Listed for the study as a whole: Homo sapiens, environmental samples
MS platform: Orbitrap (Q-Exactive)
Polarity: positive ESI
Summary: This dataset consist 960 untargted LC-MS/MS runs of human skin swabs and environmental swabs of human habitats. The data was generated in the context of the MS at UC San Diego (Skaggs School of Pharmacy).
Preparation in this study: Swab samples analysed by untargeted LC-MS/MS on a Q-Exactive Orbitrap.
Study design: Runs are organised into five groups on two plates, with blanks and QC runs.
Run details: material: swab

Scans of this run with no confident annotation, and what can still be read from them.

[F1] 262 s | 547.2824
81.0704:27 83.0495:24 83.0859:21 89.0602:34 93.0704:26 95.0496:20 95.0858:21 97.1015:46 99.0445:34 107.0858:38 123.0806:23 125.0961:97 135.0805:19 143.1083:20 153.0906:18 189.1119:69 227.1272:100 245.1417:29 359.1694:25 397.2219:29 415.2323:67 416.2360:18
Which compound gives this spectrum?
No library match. No confident formula. By mass alone: 135.0805 C9H11O+, 125.0961 C8H13O+, 123.0806 C8H11O+, 107.0858 C8H11+, 99.0445 C5H7O2+, 97.1015 C7H13+, 95.0858 C7H11+, 95.0496 C6H7O+, 93.0704 C7H9+, 89.0602 C4H9O2+, 83.0859 C6H11+, 83.0495 C5H7O+, 81.0704 C6H9+.

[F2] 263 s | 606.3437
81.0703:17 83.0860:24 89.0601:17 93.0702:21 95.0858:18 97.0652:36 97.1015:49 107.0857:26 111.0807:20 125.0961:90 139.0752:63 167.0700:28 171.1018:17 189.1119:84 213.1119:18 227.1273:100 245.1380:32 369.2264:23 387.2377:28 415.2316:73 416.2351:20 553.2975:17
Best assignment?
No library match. No confident formula. By mass alone: 171.1018 C9H15O3+, 125.0961 C8H13O+, 111.0807 C7H11O+, 107.0857 C8H11+, 97.1015 C7H13+, 97.0652 C6H9O+, 95.0858 C7H11+, 93.0702 C7H9+, 89.0601 C4H9O2+, 83.0860 C6H11+, 81.0703 C6H9+.

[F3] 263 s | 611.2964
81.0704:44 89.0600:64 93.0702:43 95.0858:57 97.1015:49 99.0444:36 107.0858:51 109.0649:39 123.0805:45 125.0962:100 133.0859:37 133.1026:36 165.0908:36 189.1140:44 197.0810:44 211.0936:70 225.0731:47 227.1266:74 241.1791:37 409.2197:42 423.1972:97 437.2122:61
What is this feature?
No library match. No confident formula. By mass alone: 125.0962 C8H13O+, 123.0805 C8H11O+, 109.0649 C7H9O+, 107.0858 C8H11+, 99.0444 C5H7O2+, 97.1015 C7H13+, 95.0858 C7H11+, 93.0702 C7H9+, 89.0600 C4H9O2+, 81.0704 C6H9+.

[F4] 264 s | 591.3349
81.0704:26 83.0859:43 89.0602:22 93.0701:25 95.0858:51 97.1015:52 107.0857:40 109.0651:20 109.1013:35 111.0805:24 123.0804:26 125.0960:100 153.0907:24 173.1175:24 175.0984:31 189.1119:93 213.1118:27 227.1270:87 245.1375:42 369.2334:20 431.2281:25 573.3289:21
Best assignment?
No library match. Tentative formulas, best first: C29H51O12+ (92% of fragment height). By mass alone: 173.1175 C9H17O3+, 125.0960 C8H13O+, 123.0804 C8H11O+, 111.0805 C7H11O+, 109.1013 C8H13+, 109.0651 C7H9O+, 107.0857 C8H11+, 97.1015 C7H13+, 95.0858 C7H11+, 93.0701 C7H9+, 89.0602 C4H9O2+, 83.0859 C6H11+, 81.0704 C6H9+.

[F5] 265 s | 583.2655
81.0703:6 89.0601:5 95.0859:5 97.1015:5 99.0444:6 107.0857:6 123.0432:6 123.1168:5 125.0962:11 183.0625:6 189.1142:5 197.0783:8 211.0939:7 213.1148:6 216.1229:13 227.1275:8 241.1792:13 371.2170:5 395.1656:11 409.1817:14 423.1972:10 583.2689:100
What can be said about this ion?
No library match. No confident formula. By mass alone: 125.0962 C8H13O+, 123.1168 C9H15+, 107.0857 C8H11+, 99.0444 C5H7O2+, 97.1015 C7H13+, 95.0859 C7H11+, 89.0601 C4H9O2+, 81.0703 C6H9+.

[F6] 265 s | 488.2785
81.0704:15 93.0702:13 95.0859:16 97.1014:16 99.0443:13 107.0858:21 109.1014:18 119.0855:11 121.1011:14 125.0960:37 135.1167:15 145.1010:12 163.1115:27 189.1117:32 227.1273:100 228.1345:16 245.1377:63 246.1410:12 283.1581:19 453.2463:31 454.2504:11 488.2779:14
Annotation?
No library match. Tentative formulas, best first: C23H42N3O6S+ (94% of fragment height). By mass alone: 163.1115 C11H15O+, 145.1010 C11H13+, 135.1167 C10H15+, 125.0960 C8H13O+, 121.1011 C9H13+, 119.0855 C9H11+, 109.1014 C8H13+, 107.0858 C8H11+, 99.0443 C5H7O2+, 97.1014 C7H13+, 95.0859 C7H11+, 93.0702 C7H9+, 81.0704 C6H9+.

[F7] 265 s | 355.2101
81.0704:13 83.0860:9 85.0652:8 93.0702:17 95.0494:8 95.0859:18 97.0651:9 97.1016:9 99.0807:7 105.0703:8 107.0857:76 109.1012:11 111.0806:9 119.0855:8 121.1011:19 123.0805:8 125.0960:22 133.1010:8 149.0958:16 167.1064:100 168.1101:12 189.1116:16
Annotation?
Likely formula C19H30O6 ([M+H]+, ion C19H31O6+). Confidence 0.87.
Peaks:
  189.1116 = C9H17O4+ loss of C10H14O2
  167.1064 = C10H15O2+ loss of C9H16O4
  149.0958 = C10H13O+
  125.0960 = C8H13O+
  123.0805 = C8H11O+
  121.1011 = C9H13+
  119.0855 = C9H11+
  111.0806 = C7H11O+
  109.1012 = C8H13+
  107.0857 = C8H11+
  105.0703 = C8H9+
  99.0807 = C6H11O+
  97.1016 = C7H13+
  97.0651 = C6H9O+
  95.0859 = C7H11+
  95.0494 = C6H7O+
  93.0702 = C7H9+
  85.0652 = C5H9O+
  83.0860 = C6H11+
  81.0704 = C6H9+

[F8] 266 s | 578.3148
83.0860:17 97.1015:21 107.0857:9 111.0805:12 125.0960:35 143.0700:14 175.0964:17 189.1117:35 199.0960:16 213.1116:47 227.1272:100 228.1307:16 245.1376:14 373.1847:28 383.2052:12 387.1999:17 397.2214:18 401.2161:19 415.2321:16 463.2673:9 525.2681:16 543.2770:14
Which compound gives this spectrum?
Best ion formula, uncertain: C27H48NO12+.
Peaks:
  525.2681 = C27H41O10+ loss of 2 H2O + NH3
  463.2673 = C26H39O7+ loss of CH9NO5
  415.2321 = C21H35O8+ loss of C6H13NO4
  401.2161 = C20H33O8+ loss of C7H15NO4
  397.2214 = C21H33O7+ loss of C6H15NO5
  387.1999 = C19H31O8+ loss of C8H17NO4
  383.2052 = C20H31O7+ loss of C7H17NO5
  373.1847 = C18H29O8+
  245.1376 = C12H21O5+
  227.1272 = C12H19O4+
  213.1116 = C11H17O4+
  199.0960 = C10H15O4+
  189.1117 = C9H17O4+
  175.0964 = C8H15O4+
  143.0700 = C7H11O3+
  125.0960 = C8H13O+
  111.0805 = C7H11O+
  107.0857 = C8H11+
  97.1015 = C7H13+
  83.0860 = C6H11+

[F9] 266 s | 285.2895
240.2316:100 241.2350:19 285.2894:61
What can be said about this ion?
[M+H]+ of C17H36N2O; probably N-[3-(Dimethylamino)propyl]dodecanamide, CCCCCCCCCCCC(=O)NCCCN(C)C or a near isomer. Likely class: Fatty Acyls. Confidence 0.90.
Peaks:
  285.2894 = C17H37N2O+ precursor
  240.2316 = C15H30NO+ loss of C2H7N
Chance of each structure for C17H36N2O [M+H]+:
  N-[3-(Dimethylamino)propyl]dodecanamide, CCCCCCCCCCCC(=O)NCCCN(C)C 90%
  something else 10%

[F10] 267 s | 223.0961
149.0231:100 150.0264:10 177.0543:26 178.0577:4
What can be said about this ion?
Likely Diethyl phthalate, CCOC(=O)c1ccccc1C(=O)OCC (C12H14O4, [M+H]+). Confidence 0.86.
Peaks:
  177.0543 = C10H9O3+ loss of C2H6O
  149.0231 = C8H5O3+ loss of C4H10O
Chance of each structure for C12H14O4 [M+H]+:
  Diethyl phthalate, CCOC(=O)c1ccccc1C(=O)OCC 86%
  something else 14%

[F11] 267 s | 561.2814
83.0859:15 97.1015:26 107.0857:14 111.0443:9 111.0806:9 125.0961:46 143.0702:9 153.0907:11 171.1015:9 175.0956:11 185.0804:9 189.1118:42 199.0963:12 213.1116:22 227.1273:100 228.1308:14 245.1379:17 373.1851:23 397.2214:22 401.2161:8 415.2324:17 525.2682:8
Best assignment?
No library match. Tentative formulas, best first: C27H46O10P+ (92% of fragment height); C29H41N2O9+ (92% of fragment height). Assuming C27H46O10P+: main product ions: 397.2214 C21H33O7+, 245.1379 C12H21O5+, 227.1273 C12H19O4+, 213.1116 C11H17O4+, 199.0963 C10H15O4+, 189.1118 C9H17O4+, 185.0804 C9H13O4+, 175.0956 C8H15O4+, 171.1015 C9H15O3+, 153.0907 C9H13O2+, 143.0702 C7H11O3+, 125.0961 C8H13O+, 111.0806 C7H11O+, 111.0443 C6H7O2+, 107.0857 C8H11+, 97.1015 C7H13+, 83.0859 C6H11+.

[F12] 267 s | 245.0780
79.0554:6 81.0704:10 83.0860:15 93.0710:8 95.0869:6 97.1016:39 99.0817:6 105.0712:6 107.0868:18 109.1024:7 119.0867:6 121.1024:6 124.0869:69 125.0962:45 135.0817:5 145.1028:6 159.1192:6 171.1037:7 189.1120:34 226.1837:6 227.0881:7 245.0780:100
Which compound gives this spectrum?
Ion formula C12H14NaO4+; adduct and structure open. This ion alone may not settle the call.

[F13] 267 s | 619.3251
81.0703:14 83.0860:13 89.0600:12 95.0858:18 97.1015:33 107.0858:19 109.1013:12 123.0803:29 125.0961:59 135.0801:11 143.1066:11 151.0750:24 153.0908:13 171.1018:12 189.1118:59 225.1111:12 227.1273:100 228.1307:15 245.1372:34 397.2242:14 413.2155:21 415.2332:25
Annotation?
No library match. No confident formula. By mass alone: 171.1018 C9H15O3+, 143.1066 C8H15O2+, 135.0801 C9H11O+, 125.0961 C8H13O+, 123.0803 C8H11O+, 109.1013 C8H13+, 107.0858 C8H11+, 97.1015 C7H13+, 95.0858 C7H11+, 89.0600 C4H9O2+, 83.0860 C6H11+, 81.0703 C6H9+.

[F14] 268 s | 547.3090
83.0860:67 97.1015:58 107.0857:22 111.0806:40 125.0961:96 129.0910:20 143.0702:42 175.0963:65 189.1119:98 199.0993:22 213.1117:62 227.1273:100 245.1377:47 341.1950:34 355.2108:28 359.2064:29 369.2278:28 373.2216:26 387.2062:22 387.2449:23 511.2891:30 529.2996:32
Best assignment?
Best ion formula, uncertain: C27H47O11+.
Peaks:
  529.2996 = C27H45O10+ loss of H2O
  511.2891 = C27H43O9+ loss of 2 H2O
  373.2216 = C19H33O7+ loss of C8H14O4
  369.2278 = C20H33O6+ loss of C7H14O5
  359.2064 = C18H31O7+ loss of C9H16O4
  355.2108 = C19H31O6+ loss of C8H16O5
  341.1950 = C18H29O6+
  245.1377 = C12H21O5+
  227.1273 = C12H19O4+
  213.1117 = C11H17O4+
  189.1119 = C9H17O4+
  175.0963 = C8H15O4+
  143.0702 = C7H11O3+
  129.0910 = C7H13O2+
  125.0961 = C8H13O+
  111.0806 = C7H11O+
  107.0857 = C8H11+
  97.1015 = C7H13+
  83.0860 = C6H11+

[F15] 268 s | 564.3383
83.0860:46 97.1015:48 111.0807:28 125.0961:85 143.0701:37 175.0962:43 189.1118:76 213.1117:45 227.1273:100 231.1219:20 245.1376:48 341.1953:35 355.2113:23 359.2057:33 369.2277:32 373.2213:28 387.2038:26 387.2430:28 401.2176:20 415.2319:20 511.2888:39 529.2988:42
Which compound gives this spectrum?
Best ion formula, uncertain: C27H50NO11+.
Peaks:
  529.2988 = C27H45O10+ loss of H2O + NH3
  511.2888 = C27H43O9+ loss of 2 H2O + NH3
  415.2319 = C21H35O8+ loss of C6H15NO3
  401.2176 = C20H33O8+ loss of C7H17NO3
  373.2213 = C19H33O7+ loss of C8H17NO4
  369.2277 = C20H33O6+ loss of C7H17NO5
  359.2057 = C18H31O7+
  355.2113 = C19H31O6+
  341.1953 = C18H29O6+
  245.1376 = C12H21O5+
  231.1219 = C11H19O5+
  227.1273 = C12H19O4+
  213.1117 = C11H17O4+
  189.1118 = C9H17O4+
  175.0962 = C8H15O4+
  143.0701 = C7H11O3+
  125.0961 = C8H13O+
  111.0807 = C7H11O+
  97.1015 = C7H13+
  83.0860 = C6H11+

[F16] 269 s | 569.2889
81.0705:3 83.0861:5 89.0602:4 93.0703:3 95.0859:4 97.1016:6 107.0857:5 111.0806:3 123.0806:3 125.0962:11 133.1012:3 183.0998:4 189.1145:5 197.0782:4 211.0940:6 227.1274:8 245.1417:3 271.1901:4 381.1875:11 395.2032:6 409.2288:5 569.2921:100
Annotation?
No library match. No confident formula. By mass alone: 125.0962 C8H13O+, 123.0806 C8H11O+, 111.0806 C7H11O+, 107.0857 C8H11+, 97.1016 C7H13+, 95.0859 C7H11+, 93.0703 C7H9+, 89.0602 C4H9O2+, 83.0861 C6H11+.

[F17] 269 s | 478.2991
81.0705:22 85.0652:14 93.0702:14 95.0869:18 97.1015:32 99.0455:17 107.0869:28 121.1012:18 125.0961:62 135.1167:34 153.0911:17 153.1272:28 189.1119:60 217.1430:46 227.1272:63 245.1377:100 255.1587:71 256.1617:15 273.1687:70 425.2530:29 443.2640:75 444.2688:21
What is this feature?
Best ion formula, uncertain: C23H44NO9+.
Peaks:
  443.2640 = C23H39O8+ loss of H2O + NH3
  425.2530 = C23H37O7+ loss of 2 H2O + NH3
  273.1687 = C14H25O5+
  255.1587 = C14H23O4+
  245.1377 = C12H21O5+
  227.1272 = C12H19O4+
  217.1430 = C11H21O4+
  189.1119 = C9H17O4+
  153.1272 = C10H17O+
  153.0911 = C9H13O2+
  135.1167 = C10H15+
  125.0961 = C8H13O+
  121.1012 = C9H13+
  97.1015 = C7H13+
  93.0702 = C7H9+
  85.0652 = C5H9O+
  81.0705 = C6H9+

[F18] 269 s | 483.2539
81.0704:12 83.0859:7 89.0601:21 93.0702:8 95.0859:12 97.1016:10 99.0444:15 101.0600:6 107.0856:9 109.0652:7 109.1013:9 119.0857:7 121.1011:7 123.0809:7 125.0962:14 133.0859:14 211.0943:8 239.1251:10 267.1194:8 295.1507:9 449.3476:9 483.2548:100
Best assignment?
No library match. Tentative formulas, best first: C20H39N2O11+ (86% of fragment height). By mass alone: 125.0962 C8H13O+, 123.0809 C8H11O+, 121.1011 C9H13+, 119.0857 C9H11+, 109.1013 C8H13+, 109.0652 C7H9O+, 107.0856 C8H11+, 101.0600 C5H9O2+, 99.0444 C5H7O2+, 97.1016 C7H13+, 95.0859 C7H11+, 93.0702 C7H9+, 89.0601 C4H9O2+, 83.0859 C6H11+, 81.0704 C6H9+.

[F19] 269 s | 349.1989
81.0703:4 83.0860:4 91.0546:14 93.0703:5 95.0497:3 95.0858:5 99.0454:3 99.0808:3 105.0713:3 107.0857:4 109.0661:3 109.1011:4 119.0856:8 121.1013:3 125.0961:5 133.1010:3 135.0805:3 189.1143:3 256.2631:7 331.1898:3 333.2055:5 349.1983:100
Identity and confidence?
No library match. No confident formula. Losses from the precursor: H2O to 331.1898. By mass alone: 135.0805 C9H11O+, 125.0961 C8H13O+, 121.1013 C9H13+, 119.0856 C9H11+, 109.1011 C8H13+, 107.0857 C8H11+, 99.0808 C6H11O+, 95.0858 C7H11+, 93.0703 C7H9+, 91.0546 C7H7+, 83.0860 C6H11+, 81.0703 C6H9+.

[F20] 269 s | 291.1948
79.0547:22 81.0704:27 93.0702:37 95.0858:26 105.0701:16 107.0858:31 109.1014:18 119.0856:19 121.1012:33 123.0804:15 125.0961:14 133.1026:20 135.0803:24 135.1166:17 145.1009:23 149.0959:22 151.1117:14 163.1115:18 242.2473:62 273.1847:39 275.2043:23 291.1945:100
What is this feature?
Ion formula C18H27O3+; adduct and structure open. Confidence 1.00.
Peaks:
  291.1945 = C18H27O3+ precursor
  273.1847 = C18H25O2+ loss of H2O
  163.1115 = C11H15O+ loss of C7H12O2
  151.1117 = C10H15O+ loss of C8H12O2
  149.0959 = C10H13O+ loss of C8H14O2
  145.1009 = C11H13+ loss of C7H14O3
  135.1166 = C10H15+ loss of C8H12O3
  135.0803 = C9H11O+ loss of C9H16O2
  125.0961 = C8H13O+ loss of C10H14O2
  123.0804 = C8H11O+ loss of C10H16O2
  121.1012 = C9H13+ loss of C9H14O3
  119.0856 = C9H11+ loss of C9H16O3
  109.1014 = C8H13+ loss of C10H14O3
  107.0858 = C8H11+ loss of C10H16O3
  105.0701 = C8H9+ loss of C10H18O3
  95.0858 = C7H11+ loss of C11H16O3
  93.0702 = C7H9+ loss of C11H18O3
  81.0704 = C6H9+
  79.0547 = C6H7+

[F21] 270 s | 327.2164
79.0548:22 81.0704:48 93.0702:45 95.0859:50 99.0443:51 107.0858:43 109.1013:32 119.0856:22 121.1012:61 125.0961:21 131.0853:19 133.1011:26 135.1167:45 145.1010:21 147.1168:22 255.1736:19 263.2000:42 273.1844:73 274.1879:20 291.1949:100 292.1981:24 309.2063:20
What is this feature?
Likely formula C18H30O5 ([M+H]+, ion C18H31O5+). Confidence 0.83.
Peaks:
  309.2063 = C18H29O4+ loss of H2O
  291.1949 = C18H27O3+ loss of 2 H2O
  273.1844 = C18H25O2+ loss of 3 H2O
  263.2000 = C17H27O2+ loss of CH2O2 + H2O
  255.1736 = C18H23O+ loss of H8O4
  147.1168 = C11H15+ loss of C7H16O5
  145.1010 = C11H13+ loss of C7H18O5
  135.1167 = C10H15+ loss of C8H16O5
  131.0853 = C10H11+ loss of C8H20O5
  125.0961 = C8H13O+
  121.1012 = C9H13+
  119.0856 = C9H11+
  109.1013 = C8H13+
  107.0858 = C8H11+
  99.0443 = C5H7O2+
  95.0859 = C7H11+
  93.0702 = C7H9+
  81.0704 = C6H9+
  79.0548 = C6H7+

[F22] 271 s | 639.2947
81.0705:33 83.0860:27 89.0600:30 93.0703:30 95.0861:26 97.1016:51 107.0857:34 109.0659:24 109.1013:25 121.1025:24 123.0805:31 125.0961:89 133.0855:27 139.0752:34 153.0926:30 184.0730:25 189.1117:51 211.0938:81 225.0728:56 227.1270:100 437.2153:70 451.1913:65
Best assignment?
Best ion formula, uncertain: C30H48NaO13+. This ion alone may not settle the call. Confidence 0.59.
Peaks:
  227.1270 = C12H19O4+
  225.0728 = C9H14NaO5+
  211.0938 = C9H16NaO4+
  189.1117 = C9H17O4+
  184.0730 = C9H12O4+•
  139.0752 = C8H11O2+
  125.0961 = C8H13O+
  123.0805 = C8H11O+
  109.1013 = C8H13+
  107.0857 = C8H11+
  97.1016 = C7H13+
  95.0861 = C7H11+
  93.0703 = C7H9+
  89.0600 = C4H9O2+
  83.0860 = C6H11+
  81.0705 = C6H9+
